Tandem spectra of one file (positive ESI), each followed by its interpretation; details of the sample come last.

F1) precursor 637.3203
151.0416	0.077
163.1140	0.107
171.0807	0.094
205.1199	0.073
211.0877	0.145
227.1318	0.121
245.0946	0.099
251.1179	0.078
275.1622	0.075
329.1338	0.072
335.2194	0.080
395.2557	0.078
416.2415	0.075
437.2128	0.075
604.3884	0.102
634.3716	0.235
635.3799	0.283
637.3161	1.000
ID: Formula: undetermined. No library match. Observed at 310 s.

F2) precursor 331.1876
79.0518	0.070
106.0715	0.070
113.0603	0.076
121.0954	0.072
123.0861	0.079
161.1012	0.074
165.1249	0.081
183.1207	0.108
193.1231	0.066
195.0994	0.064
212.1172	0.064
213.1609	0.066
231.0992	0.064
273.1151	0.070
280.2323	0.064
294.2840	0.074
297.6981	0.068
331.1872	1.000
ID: Ion formula probably C18H28NaO4+. A better scan would help confirm this. Observed at 311 s.

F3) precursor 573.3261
157.0849	0.234 (C8H13O3+)
171.0996	0.361
189.1128	0.304 (C10H13N4+)
213.1136	0.172 (C12H13N4+)
227.1278	1.000
383.2043	0.449 (C20H31O7+)
384.2063	0.172
385.2212	0.974
397.2169	0.333 (C28H29O2+)
399.2389	0.418 (C22H31N4O3+)
401.2179	0.478 (C21H29N4O4+)
415.2330	0.498 (C22H31N4O4+)
537.3105	0.269
555.3169	0.557 (C30H43N4O6+ loss of H2O)
556.3184	0.238
557.3397	0.209
571.3032	0.185
571.3570	0.247
ID: Ion formula probably C30H45N4O7+. A better scan would help confirm this. (p = 0.73). Observed at 313 s.

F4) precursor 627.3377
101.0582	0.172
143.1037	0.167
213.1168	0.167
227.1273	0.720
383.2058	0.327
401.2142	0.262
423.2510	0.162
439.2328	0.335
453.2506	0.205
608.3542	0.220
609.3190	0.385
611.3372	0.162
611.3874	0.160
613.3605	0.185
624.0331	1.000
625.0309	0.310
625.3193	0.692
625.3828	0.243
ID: Formula: undetermined. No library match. Observed at 314 s.

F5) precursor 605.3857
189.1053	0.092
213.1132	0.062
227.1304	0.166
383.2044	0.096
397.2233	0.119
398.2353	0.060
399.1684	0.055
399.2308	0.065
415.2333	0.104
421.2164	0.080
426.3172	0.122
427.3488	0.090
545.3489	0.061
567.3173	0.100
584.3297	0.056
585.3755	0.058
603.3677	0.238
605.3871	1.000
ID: Ion formula probably C29H58NaO11+. This ion alone may not settle the call. Observed at 316 s.

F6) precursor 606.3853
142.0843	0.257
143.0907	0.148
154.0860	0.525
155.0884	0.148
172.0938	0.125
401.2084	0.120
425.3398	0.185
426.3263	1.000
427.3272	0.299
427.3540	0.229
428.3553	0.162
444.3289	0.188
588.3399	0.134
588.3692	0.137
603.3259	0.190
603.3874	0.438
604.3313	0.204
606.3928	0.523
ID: Fragments with one fitting formula: 154.0860 C8H12NO2+. Formula: undetermined. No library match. Observed at 318 s.

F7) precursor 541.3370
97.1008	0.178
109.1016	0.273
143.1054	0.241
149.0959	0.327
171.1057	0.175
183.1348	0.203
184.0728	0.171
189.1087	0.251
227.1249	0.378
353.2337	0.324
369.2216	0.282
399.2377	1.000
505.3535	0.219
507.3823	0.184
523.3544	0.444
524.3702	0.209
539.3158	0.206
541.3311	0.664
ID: Fragments with one fitting formula: 149.0959 C10H13O+, 109.1016 C8H13+, 97.1008 C7H13+. Formula: undetermined. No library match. Observed at 319 s.

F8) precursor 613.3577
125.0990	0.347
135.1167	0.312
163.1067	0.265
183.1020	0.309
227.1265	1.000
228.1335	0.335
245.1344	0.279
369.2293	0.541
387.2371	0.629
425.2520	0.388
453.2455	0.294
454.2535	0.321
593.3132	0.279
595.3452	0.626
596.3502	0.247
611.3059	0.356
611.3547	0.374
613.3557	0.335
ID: Mass differences fit H2O to 595.3452. Fragments with one fitting formula: 163.1067 C6H15N2O3+, 135.1167 C10H15+. Formula: undetermined. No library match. Observed at 320 s.

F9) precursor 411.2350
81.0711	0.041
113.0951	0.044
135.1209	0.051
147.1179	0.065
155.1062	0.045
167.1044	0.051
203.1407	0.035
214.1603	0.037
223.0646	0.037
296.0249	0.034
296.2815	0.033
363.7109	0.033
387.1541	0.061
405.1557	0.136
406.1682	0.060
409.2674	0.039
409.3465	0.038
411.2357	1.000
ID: Fragments with one fitting formula: 155.1062 C9H15O2+. Formula: undetermined. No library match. Observed at 320 s.

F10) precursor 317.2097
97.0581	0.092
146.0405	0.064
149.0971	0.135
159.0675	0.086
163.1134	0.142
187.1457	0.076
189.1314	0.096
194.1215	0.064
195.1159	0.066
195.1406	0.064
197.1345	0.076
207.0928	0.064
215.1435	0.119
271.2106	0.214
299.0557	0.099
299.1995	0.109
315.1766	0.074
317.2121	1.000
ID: The ion is C20H29O3+. A better scan would help confirm this. Observed at 320 s.

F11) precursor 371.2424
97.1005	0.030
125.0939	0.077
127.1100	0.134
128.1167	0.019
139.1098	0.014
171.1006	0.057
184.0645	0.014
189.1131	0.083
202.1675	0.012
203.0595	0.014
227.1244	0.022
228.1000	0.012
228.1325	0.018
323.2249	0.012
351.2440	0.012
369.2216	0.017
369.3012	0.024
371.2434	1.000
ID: Ion formula probably C20H35O6+. A better scan would help confirm this. Observed at 321 s.

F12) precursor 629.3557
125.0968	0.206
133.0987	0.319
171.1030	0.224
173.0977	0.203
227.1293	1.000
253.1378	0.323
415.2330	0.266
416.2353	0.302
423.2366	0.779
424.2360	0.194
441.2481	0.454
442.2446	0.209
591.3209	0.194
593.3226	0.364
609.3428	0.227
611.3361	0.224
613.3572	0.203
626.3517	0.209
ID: Formula: undetermined. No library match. Observed at 321 s.

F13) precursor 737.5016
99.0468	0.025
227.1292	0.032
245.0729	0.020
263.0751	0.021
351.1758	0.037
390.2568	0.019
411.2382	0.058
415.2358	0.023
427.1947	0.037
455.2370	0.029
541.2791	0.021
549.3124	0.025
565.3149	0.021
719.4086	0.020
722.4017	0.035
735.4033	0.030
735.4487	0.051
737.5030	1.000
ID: The ion is C36H74NaO13+. This ion alone may not settle the call. Observed at 322 s.

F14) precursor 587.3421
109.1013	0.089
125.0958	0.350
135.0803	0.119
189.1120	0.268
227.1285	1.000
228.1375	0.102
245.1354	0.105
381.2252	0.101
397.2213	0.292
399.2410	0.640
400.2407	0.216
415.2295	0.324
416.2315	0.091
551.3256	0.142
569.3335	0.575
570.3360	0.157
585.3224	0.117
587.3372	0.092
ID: Ion formula probably C30H51O11+. A better scan would help confirm this. Observed at 324 s.

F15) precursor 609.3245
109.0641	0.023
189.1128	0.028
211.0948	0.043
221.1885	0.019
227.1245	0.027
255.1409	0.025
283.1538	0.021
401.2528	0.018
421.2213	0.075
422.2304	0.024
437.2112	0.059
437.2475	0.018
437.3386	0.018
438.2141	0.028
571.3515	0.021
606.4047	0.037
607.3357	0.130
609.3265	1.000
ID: Ion formula probably C30H50NaO11+. This ion alone may not settle the call. Observed at 325 s.

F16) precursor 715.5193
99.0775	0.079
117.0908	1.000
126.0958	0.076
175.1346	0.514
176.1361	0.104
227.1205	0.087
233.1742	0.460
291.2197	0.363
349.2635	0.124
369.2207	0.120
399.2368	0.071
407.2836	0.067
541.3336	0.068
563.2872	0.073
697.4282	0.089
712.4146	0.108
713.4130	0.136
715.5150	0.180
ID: The ion is C36H75O13+. A better scan would help confirm this. Observed at 325 s.

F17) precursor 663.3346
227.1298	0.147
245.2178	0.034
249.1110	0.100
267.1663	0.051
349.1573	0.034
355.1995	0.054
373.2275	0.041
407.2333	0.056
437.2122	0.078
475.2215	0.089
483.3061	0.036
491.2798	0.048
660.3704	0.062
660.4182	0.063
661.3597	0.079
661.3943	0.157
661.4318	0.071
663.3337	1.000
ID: Ion formula probably C33H52NaO12+. A better scan would help confirm this. Observed at 325 s.

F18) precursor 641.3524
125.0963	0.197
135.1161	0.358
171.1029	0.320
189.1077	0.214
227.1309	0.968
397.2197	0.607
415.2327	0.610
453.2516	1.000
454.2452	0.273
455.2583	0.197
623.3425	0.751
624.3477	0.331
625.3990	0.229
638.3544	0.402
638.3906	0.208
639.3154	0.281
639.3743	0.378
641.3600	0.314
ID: Mass differences fit H2O to 623.3425. Fragments with one fitting formula: 135.1161 C10H15+, 125.0963 C8H13O+. Formula: undetermined. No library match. Observed at 325 s.

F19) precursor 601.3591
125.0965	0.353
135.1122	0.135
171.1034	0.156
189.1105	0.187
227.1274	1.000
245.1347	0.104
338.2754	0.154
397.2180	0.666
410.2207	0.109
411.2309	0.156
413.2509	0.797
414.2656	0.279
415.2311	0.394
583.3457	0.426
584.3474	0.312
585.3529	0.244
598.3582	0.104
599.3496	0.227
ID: Mass differences fit H2O to 583.3457. Fragments with one fitting formula: 135.1122 C5H15N2O2+, 125.0965 C8H13O+. Formula: undetermined. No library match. Observed at 327 s.

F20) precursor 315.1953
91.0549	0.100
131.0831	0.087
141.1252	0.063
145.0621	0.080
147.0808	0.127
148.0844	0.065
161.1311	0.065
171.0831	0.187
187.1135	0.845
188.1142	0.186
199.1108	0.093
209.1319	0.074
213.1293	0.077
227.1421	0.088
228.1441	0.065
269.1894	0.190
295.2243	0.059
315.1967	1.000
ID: Mass differences fit CH2O2 to 269.1894. Formula: undetermined. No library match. Observed at 327 s.

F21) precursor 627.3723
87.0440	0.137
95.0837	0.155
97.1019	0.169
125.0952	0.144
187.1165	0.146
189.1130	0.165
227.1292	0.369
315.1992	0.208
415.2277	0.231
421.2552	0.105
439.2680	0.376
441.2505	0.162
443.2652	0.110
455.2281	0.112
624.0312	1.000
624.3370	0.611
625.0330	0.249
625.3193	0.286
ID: Fragments with one fitting formula: 87.0440 C4H7O2+. Formula: undetermined. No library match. Observed at 327 s.

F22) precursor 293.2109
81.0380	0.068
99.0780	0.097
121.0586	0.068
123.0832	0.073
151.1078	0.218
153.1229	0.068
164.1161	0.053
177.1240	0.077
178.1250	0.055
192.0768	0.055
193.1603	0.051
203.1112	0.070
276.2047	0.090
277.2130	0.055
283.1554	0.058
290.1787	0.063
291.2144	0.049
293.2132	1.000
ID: Formula: undetermined. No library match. Observed at 328 s.

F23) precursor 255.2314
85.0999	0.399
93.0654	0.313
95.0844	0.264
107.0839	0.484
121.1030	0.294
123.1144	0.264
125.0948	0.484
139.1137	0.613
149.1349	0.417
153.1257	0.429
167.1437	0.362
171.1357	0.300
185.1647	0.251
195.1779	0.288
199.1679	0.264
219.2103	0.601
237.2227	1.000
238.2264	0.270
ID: The ion is C16H31O2+. Observed at 331 s.

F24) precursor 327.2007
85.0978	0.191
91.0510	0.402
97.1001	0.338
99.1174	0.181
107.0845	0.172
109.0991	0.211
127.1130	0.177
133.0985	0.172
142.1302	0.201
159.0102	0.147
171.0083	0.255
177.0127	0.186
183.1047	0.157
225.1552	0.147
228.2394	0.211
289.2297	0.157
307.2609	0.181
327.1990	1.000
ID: Fragments with one fitting formula: 107.0845 C8H11+. Formula: undetermined. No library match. Observed at 333 s.

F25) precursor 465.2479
133.0530	0.037
141.0881	0.037
145.0890	0.037
161.1443	0.037
165.0912	0.052 (C10H13O2+)
193.1311	0.039
265.1562	0.040
277.1810	0.039
385.2911	1.000 (C20H42NaO5+ loss of SO3)
386.2958	0.192
387.2906	0.040
401.1705	0.052
419.1816	0.112
427.3250	0.045
437.1924	0.068
442.1918	0.138
445.3399	0.076
458.1688	0.058
ID: Tentatively CCCCCCCCCCCCOCCOCCOCCOCCOS(=O)(=O)O or a related isomer (C20H42O8S, [M+Na]+). A better scan would help confirm this. (p = 0.58). Observed at 334 s.
Possible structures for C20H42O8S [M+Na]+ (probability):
  CCCCCCCCCCCCOCCOCCOCCOCCOS(=O)(=O)O: 0.58
  none of these: 0.42
